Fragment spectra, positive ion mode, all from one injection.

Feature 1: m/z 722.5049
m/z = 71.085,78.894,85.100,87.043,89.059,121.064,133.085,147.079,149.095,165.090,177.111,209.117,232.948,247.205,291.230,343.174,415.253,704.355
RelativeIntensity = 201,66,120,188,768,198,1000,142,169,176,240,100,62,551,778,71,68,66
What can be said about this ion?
Tentatively CCCCCCCCCc1ccc(OCCOCCOCCOCCOCCOCCOCCOCCOCCOCCOCCO)cc1 or a related isomer (C37H68O12, [M+NH4]+). Class: Phenol ethers. Confidence 0.52. Eluted at 9.9 min.
Annotated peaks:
  71.085 C5H11+
  85.100 C6H13+
  87.043 C4H7O2+
  89.059 C4H9O2+
  121.064 C8H9O+
  133.085 C6H13O3+
  147.079 C10H11O+
  149.095 C10H13O+
  165.090 C10H13O2+
  177.111 C8H17O4+
  209.117 C12H17O3+
  247.205 C17H27O+
  291.230 C19H31O2+
  343.174 C17H27O7+
  415.253 C18H39O10+
Structure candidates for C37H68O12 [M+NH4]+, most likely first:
  CCCCCCCCCc1ccc(OCCOCCOCCOCCOCCOCCOCCOCCOCCOCCOCCO)cc1: 0.37
  CCCCCCC(C)(C)c1ccc(OCCOCCOCCOCCOCCOCCOCCOCCOCCOCCOCCO)cc1: 0.11
  CCC(C)CCC(CC)c1ccc(OCCOCCOCCOCCOCCOCCOCCOCCOCCOCCOCCO)cc1: 0.06
  not listed: 0.46

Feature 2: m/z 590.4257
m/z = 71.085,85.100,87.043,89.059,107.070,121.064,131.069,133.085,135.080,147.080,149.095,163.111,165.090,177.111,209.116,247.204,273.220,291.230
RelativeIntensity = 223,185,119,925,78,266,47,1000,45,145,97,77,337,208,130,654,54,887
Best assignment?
Tentatively CCCCCCCCCc1ccc(OCCOCCOCCOCCOCCOCCOCCOCCO)cc1 or a related isomer (C31H56O9, [M+NH4]+). Class: Phenol ethers. Confidence 0.52. Eluted at 9.9 min.
Annotated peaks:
  71.085 C5H11+
  85.100 C6H13+
  87.043 C4H7O2+
  107.070 C4H11O3+
  121.064 C8H9O+
  131.069 C6H11O3+
  135.080 C9H11O+
  147.080 C10H11O+
  149.095 C10H13O+
  163.111 C11H15O+
  165.090 C10H13O2+
  209.116 C12H17O3+
  247.204 C17H27O+
  273.220 C19H29O+
  291.230 C19H31O2+
Structure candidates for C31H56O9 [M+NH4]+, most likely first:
  CCCCCCCCCc1ccc(OCCOCCOCCOCCOCCOCCOCCOCCO)cc1: 0.30
  CCCCCCC(C)(C)c1ccc(OCCOCCOCCOCCOCCOCCOCCOCCO)cc1: 0.20
  not listed: 0.50

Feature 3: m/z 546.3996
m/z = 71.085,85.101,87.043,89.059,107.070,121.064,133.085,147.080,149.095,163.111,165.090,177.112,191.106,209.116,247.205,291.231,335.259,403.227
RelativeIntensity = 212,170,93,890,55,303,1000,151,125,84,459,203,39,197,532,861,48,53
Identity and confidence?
Tentatively CCCCCCCCCc1ccc(OCCOCCOCCOCCOCCOCCOCCO)cc1 or a related isomer (C29H52O8, [M+NH4]+). Class: Benzene and substituted derivatives. Confidence 0.52. Eluted at 9.9 min.
Annotated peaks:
  71.085 C5H11+
  85.101 C6H13+
  87.043 C4H7O2+
  107.070 C4H11O3+
  121.064 C8H9O+
  147.080 C10H11O+
  149.095 C10H13O+
  163.111 C11H15O+
  165.090 C10H13O2+
  209.116 C12H17O3+
  247.205 C17H27O+
  291.231 C19H31O2+
Structure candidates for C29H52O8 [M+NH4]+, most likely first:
  CCCCCCCCCc1ccc(OCCOCCOCCOCCOCCOCCOCCO)cc1: 0.22
  CCCCCCC(C)(C)c1ccc(OCCOCCOCCOCCOCCOCCOCCO)cc1: 0.18
  not listed: 0.60

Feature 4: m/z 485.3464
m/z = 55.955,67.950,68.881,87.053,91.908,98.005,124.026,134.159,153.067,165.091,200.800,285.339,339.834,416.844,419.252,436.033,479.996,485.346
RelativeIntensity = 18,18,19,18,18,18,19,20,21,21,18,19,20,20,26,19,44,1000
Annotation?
The ion is C27H49O7+. This scan alone may not settle the call. Eluted at 9.9 min.

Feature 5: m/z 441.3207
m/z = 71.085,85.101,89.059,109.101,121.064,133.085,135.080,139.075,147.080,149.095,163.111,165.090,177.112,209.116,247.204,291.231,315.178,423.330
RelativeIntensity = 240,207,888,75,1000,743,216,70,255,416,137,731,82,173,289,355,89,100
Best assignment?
Tentatively CCCCCCCCCc1ccc(OCCOCCOCCOCCOCCO)cc1 or a related isomer (C25H44O6, [M+H]+). Confidence 0.52. Eluted at 10.0 min.
Annotated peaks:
  71.085 C5H11+
  85.101 C6H13+
  109.101 C8H13+
  121.064 C8H9O+
  135.080 C9H11O+
  139.075 C8H11O2+
  147.080 C10H11O+
  149.095 C10H13O+
  163.111 C11H15O+
  165.090 C10H13O2+
  209.116 C12H17O3+
  247.204 C17H27O+ loss of C8H18O5
  291.231 C19H31O2+ loss of C6H14O4
  315.178 C16H27O6+ loss of C9H18
Structure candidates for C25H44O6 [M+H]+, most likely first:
  CCCCCCCCCc1ccc(OCCOCCOCCOCCOCCO)cc1: 0.28
  CCCCCCC(C)(C)c1ccc(OCCOCCOCCOCCOCCO)cc1: 0.14
  not listed: 0.58

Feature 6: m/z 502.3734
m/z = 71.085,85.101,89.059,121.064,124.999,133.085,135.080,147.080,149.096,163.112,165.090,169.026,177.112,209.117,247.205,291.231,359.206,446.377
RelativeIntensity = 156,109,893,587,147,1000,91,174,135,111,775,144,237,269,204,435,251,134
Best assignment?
Tentatively CCCCCCCCCc1ccc(OCCOCCOCCOCCOCCOCCO)cc1 or a related isomer (C27H48O7, [M+NH4]+). Class: Benzene and substituted derivatives. Confidence 0.51. Eluted at 10.0 min.
Annotated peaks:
  71.085 C5H11+
  85.101 C6H13+
  121.064 C8H9O+
  135.080 C9H11O+
  147.080 C10H11O+
  149.096 C10H13O+
  163.112 C11H15O+
  165.090 C10H13O2+
  209.117 C12H17O3+
  247.205 C17H27O+
  359.206 C18H31O7+ loss of C9H21N
Structure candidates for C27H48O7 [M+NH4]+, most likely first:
  CCCCCCC(C)(C)c1ccc(OCCOCCOCCOCCOCCOCCO)cc1: 0.21
  CCCCCCCCCc1ccc(OCCOCCOCCOCCOCCOCCO)cc1: 0.14
  not listed: 0.65

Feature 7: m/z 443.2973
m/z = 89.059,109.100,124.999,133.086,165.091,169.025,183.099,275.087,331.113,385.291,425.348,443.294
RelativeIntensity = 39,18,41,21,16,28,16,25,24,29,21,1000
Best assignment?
Tentatively 3,6,9,12,15-Pentaoxaheptacosanoicacid, CCCCCCCCCCCCOCCOCCOCCOCCOCC(=O)O or a related isomer (C22H44O7, [M+Na]+). This scan alone may not settle the call. Confidence 0.64. Eluted at 10.0 min.
Annotated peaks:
  89.059 C4H9O2+
  109.100 C8H13+
  133.086 C6H13O3+
  165.091 C10H13O2+
  183.099 C8H16NaO3+
  385.291 C20H42NaO5+ loss of C2H2O2
  443.294 C22H44NaO7+ precursor
Structure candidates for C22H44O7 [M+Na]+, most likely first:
  3,6,9,12,15-Pentaoxaheptacosanoicacid, CCCCCCCCCCCCOCCOCCOCCOCCOCC(=O)O: 0.64
  not listed: 0.36

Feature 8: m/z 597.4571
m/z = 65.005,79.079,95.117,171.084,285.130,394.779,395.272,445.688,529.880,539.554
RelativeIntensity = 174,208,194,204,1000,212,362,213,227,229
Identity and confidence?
Tentative composition C31H65O10+. This scan alone may not settle the call. Eluted at 10.1 min.

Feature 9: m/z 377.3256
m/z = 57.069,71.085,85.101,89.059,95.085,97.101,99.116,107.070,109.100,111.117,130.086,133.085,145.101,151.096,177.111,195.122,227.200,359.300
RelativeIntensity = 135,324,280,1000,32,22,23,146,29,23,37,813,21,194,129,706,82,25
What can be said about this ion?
Tentatively 2-[2-[2-(2-tridecoxyethoxy)ethoxy]ethoxy]ethanol, CCCCCCCCCCCCCOCCOCCOCCOCCO or a related isomer (C21H44O5, [M+H]+). Class: Organooxygen compounds. Confidence 0.57. Eluted at 10.2 min.
Annotated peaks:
  57.069 C4H9+
  71.085 C5H11+
  85.101 C6H13+
  107.070 C4H11O3+
  151.096 C6H15O4+
  195.122 C8H19O5+ loss of C13H26
Structure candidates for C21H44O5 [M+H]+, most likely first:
  2-[2-[2-(2-tridecoxyethoxy)ethoxy]ethoxy]ethanol, CCCCCCCCCCCCCOCCOCCOCCOCCO: 0.57
  not listed: 0.43

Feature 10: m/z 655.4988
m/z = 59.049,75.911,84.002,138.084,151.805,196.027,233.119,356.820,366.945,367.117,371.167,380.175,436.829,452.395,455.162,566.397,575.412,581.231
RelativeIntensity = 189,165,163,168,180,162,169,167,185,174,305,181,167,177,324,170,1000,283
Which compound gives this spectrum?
Tentative composition C34H71O11+. This scan alone may not settle the call. Eluted at 10.3 min.

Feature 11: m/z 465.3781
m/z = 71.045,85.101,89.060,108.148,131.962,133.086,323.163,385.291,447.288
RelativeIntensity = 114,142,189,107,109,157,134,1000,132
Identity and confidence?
Tentative composition C25H53O7+. This scan alone may not settle the call. Eluted at 10.3 min.

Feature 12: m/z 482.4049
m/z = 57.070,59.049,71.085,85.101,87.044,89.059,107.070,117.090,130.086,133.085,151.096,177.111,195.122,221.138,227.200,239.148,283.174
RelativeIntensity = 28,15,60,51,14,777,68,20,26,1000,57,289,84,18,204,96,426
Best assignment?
Likely formula C25H52O7 ([M+NH4]+, ion C25H56NO7+). Class: Organooxygen compounds. Confidence 0.88. Eluted at 10.4 min.
Annotated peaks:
  71.085 C5H11+
  85.101 C6H13+
  107.070 C4H11O3+
  151.096 C6H15O4+
  195.122 C8H19O5+
  227.200 C14H27O2+
  239.148 C10H23O6+
  283.174 C12H27O7+ loss of C13H29N
Structure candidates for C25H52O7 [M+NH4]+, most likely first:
  CCCCCCCCCCCCCOCCOCCOCCOCCOCCOCCO: 0.27
  CCCCCCCCCCCC(C)OCCOCCOCCOCCOCCOCCO (in silico): 0.08
  not listed: 0.65

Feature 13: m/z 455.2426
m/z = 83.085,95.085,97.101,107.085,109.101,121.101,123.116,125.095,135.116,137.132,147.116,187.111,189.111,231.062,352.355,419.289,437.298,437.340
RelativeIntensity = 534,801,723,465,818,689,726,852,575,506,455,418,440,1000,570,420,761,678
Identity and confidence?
Tentative composition C27H35O6+. This scan alone may not settle the call. Confidence 0.88. Eluted at 10.4 min.
Annotated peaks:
  83.085 C6H11+
  95.085 C7H11+
  97.101 C7H13+
  107.085 C8H11+
  109.101 C8H13+
  121.101 C9H13+
  123.116 C9H15+
  125.095 C8H13O+
  135.116 C10H15+
  137.132 C10H17+
  147.116 C11H15+
  187.111 C13H15O+
  189.111 C9H17O4+

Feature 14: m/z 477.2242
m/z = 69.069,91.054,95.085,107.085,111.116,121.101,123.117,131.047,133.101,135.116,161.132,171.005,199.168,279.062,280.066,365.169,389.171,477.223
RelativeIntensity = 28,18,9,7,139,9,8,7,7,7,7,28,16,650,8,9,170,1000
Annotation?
Tentatively CC(C)C(=O)OCC(C)(C)C(OC(=O)c1ccccc1C(=O)OCc1ccccc1)C(C)C or a related isomer (C27H34O6, [M+Na]+). Class: Benzene and substituted derivatives. Confidence 0.56. Eluted at 10.4 min.
Annotated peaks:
  69.069 C5H9+
  111.116 C8H15+
  279.062 C15H12NaO4+ loss of C12H22O2
  389.171 C23H26NaO4+ loss of C4H8O2
  477.223 C27H34NaO6+ precursor
Structure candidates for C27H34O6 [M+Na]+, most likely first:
  CC(C)C(=O)OCC(C)(C)C(OC(=O)c1ccccc1C(=O)OCc1ccccc1)C(C)C: 0.56
  CCCC(=O)OCC(C)(C)C(OC(=O)c1ccccc1C(=O)OCc1ccccc1)C(C)C: 0.08
  CC(C)C(=O)OC(C(C)C)C(C)(C)COC(=O)c1ccccc1C(=O)OCc1ccccc1 (in silico): 0.03
  not listed: 0.33

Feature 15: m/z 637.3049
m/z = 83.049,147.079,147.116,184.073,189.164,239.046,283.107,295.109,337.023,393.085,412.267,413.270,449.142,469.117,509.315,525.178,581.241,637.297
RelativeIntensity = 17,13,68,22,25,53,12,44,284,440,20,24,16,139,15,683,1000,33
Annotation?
[M+H]+ of C33H50O8P2; best candidate, uncertain: CC(C)(C)c1ccc(OP2(=O)OCC3(CO2)COP(=O)(Oc2ccc(C(C)(C)C)cc2C(C)(C)C)OC3)c(C(C)(C)C)c1. This scan alone may not settle the call. Confidence 0.60. Eluted at 10.5 min.
Annotated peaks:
  147.116 C11H15+
  239.046 C11H12O4P+
  295.109 C15H20O4P+
  337.023 C11H15O8P2+
  393.085 C15H23O8P2+
  469.117 C21H27O8P2+ loss of C12H24
  525.178 C25H35O8P2+ loss of C8H16
  581.241 C29H43O8P2+ loss of C4H8
  637.297 C33H51O8P2+ precursor
Structure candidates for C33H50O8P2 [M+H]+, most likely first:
  CC(C)(C)c1ccc(OP2(=O)OCC3(CO2)COP(=O)(Oc2ccc(C(C)(C)C)cc2C(C)(C)C)OC3)c(C(C)(C)C)c1: 0.60
  not listed: 0.40

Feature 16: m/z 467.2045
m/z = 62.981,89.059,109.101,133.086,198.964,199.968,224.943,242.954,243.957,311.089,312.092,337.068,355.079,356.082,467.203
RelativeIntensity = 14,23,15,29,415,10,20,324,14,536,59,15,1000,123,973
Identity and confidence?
Tentative formulas, best first: C19H35N2O9S+ (score 0.18, explains 80%). Eluted at 10.5 min.

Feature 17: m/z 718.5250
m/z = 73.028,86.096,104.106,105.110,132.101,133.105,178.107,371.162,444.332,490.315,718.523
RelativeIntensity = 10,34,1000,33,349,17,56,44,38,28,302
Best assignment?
Tentative composition C42H72NO8+. Eluted at 10.5 min.
Annotated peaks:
  104.106 C5H14NO+
  132.101 C6H14NO2+
  178.107 C7H16NO4+
  371.162 C25H23O3+
  718.523 C42H72NO8+ precursor

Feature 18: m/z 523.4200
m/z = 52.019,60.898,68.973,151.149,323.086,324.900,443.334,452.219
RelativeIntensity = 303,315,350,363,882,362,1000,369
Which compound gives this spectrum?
Tentative composition C28H59O8+. This scan alone may not settle the call. Eluted at 10.5 min.

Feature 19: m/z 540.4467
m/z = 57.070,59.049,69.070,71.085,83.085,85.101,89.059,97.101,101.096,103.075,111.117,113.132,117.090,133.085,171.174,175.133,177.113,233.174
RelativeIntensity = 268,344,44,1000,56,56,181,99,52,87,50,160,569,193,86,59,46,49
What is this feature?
Tentatively CCCCCCCCCCCCOCC(C)OCC(C)OCCOCCOCCOCCOCCO or a related isomer (C28H58O8, [M+NH4]+). Class: Organooxygen compounds. Confidence 0.51. Eluted at 10.6 min.
Annotated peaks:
  57.070 C4H9+
  59.049 C3H7O+
  69.070 C5H9+
  71.085 C5H11+
  83.085 C6H11+
  85.101 C6H13+
  97.101 C7H13+
  101.096 C6H13O+
  103.075 C5H11O2+
  111.117 C8H15+
  113.132 C8H17+
  117.090 C6H13O2+
  171.174 C11H23O+
  233.174 C12H25O4+

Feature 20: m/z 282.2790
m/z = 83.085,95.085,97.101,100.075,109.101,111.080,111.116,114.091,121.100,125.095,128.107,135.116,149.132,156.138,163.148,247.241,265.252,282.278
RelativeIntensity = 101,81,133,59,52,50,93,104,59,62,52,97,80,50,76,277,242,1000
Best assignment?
Tentatively the lipid FA 18:1 amide (C18H35NO, [M+H]+). Confidence 0.52. Eluted at 10.6 min.
Annotated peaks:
  83.085 C6H11+ loss of C12H25NO
  95.085 C7H11+ loss of C11H25NO
  97.101 C7H13+ loss of C11H23NO
  100.075 C5H10NO+ loss of C13H26
  109.101 C8H13+ loss of C10H23NO
  111.080 C7H11O+ loss of C11H25N
  111.116 C8H15+ loss of C10H21NO
  114.091 C6H12NO+ loss of C12H24
  121.100 C9H13+ loss of C9H23NO
  125.095 C8H13O+ loss of C10H23N
  128.107 C7H14NO+ loss of C11H22
  135.116 C10H15+ loss of C8H21NO
  149.132 C11H17+ loss of C7H19NO
  156.138 C9H18NO+ loss of C9H18
  247.241 C18H31+ loss of H2O + NH3
  265.252 C18H33O+ loss of NH3
  282.278 C18H36NO+ precursor

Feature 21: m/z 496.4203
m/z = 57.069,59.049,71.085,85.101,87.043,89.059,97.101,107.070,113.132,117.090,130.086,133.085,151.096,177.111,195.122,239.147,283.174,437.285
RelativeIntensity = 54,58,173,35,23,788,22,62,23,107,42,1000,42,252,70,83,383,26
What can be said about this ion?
Likely formula C26H54O7 ([M+NH4]+, ion C26H58NO7+). Confidence 0.89. Eluted at 10.6 min.
Annotated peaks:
  57.069 C4H9+
  59.049 C3H7O+
  71.085 C5H11+
  107.070 C4H11O3+
  117.090 C6H13O2+
  151.096 C6H15O4+
  195.122 C8H19O5+
  239.147 C10H23O6+
  283.174 C12H27O7+
Structure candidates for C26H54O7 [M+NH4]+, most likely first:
  3,6,9,12,15,18-Hexaoxadotriacontan-1-ol, CCCCCCCCCCCCCCOCCOCCOCCOCCOCCOCCO: 0.30
  CCCCCCCCCCCCC(C)OCCOCCOCCOCCOCCOCCO (in silico): 0.07
  not listed: 0.63

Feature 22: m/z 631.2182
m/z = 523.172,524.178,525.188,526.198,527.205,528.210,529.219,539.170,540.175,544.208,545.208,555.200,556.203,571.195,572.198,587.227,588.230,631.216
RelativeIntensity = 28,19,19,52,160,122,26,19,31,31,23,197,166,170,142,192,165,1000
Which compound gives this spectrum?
Likely formula C36H30N4O7 ([M+H]+, ion C36H31N4O7+). Confidence 0.81. Eluted at 10.6 min.
Annotated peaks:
  524.178 C30H26N3O6+ loss of C6H5NO
  539.170 C33H23N4O4+ loss of C3H8O3
  540.175 C30H26N3O7+ loss of C6H5N
  555.200 C34H27N4O4+ loss of C2H4O3
  571.195 C34H27N4O5+ loss of C2H4O2
  587.227 C35H31N4O5+ loss of CO2
  631.216 C36H31N4O7+ precursor
Structure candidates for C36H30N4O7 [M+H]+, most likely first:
  C=CC1=C(C(=O)OC)c2cc3[nH]c(cc4nc(c5c6[nH]c(cc1n2)c(C)c6C(=O)C5C(=O)OC)C(C=CC(=O)O)=C4C)c(C)c3C=C: 0.22
  not listed: 0.78

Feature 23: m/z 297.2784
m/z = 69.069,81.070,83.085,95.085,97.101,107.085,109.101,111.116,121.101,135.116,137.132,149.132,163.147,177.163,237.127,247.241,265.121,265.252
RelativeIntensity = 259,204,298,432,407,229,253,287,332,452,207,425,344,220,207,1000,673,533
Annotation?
The ion is C19H37O2+. Confidence 0.99. Eluted at 10.6 min.
Annotated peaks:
  69.069 C5H9+
  81.070 C6H9+
  83.085 C6H11+
  95.085 C7H11+
  97.101 C7H13+
  107.085 C8H11+ loss of C11H26O2
  109.101 C8H13+ loss of C11H24O2
  111.116 C8H15+ loss of C11H22O2
  121.101 C9H13+ loss of C10H24O2
  135.116 C10H15+ loss of C9H22O2
  137.132 C10H17+ loss of C9H20O2
  149.132 C11H17+ loss of C8H20O2
  163.147 C12H19+ loss of C7H18O2
  247.241 C18H31+ loss of CH6O2
  265.252 C18H33O+ loss of CH4O

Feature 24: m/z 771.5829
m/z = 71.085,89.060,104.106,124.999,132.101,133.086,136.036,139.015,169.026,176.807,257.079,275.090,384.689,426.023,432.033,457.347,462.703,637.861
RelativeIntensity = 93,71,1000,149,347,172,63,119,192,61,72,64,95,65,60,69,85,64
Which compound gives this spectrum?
Tentative composition C40H83O13+. This scan alone may not settle the call. Some main peaks are unassigned, so the spectrum may be mixed. Eluted at 10.7 min.

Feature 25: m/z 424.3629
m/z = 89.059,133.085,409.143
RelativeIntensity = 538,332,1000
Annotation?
Tentative composition C22H50NO6+. Eluted at 10.8 min.

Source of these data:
Source given for the study: environmental samples
MS platform: LTQ Orbitrap Elite
Study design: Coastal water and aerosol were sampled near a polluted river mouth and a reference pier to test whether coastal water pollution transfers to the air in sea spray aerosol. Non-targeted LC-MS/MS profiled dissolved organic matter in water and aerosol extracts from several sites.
Latitude and longitude as deposited: 32.58 N, 117.14 W
Material: seawater or river water
Extract: PPL solid-phase extraction
Site: Imperial Beach
Setting: pier ocean water
Method: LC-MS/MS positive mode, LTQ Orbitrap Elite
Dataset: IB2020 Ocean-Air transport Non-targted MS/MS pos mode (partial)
